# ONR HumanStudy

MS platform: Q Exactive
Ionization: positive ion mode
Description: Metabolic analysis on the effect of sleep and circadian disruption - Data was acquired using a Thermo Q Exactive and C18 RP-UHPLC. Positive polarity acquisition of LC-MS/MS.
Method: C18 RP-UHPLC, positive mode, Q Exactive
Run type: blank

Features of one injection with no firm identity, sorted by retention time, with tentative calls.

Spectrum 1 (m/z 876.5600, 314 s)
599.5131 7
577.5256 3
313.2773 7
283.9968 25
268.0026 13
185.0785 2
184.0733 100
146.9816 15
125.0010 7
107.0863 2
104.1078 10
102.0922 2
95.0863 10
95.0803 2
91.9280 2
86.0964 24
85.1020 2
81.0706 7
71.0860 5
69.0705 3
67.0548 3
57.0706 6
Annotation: No confident formula. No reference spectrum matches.

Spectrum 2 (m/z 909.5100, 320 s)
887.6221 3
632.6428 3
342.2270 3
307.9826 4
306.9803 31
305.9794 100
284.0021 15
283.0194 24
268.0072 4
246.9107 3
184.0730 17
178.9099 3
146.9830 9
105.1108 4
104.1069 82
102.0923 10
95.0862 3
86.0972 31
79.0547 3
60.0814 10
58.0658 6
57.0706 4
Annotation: No confident formula. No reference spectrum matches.

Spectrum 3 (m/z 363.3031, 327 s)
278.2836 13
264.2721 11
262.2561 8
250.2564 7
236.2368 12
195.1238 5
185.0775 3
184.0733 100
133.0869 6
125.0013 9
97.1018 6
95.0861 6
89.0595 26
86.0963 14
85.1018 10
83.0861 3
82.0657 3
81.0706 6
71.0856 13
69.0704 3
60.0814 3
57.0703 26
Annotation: No confident formula. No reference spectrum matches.

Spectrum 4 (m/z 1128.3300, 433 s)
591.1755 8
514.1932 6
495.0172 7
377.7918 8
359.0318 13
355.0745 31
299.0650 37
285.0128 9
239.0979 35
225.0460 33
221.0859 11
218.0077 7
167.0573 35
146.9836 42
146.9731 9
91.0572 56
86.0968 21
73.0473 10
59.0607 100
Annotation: No confident formula. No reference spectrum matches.
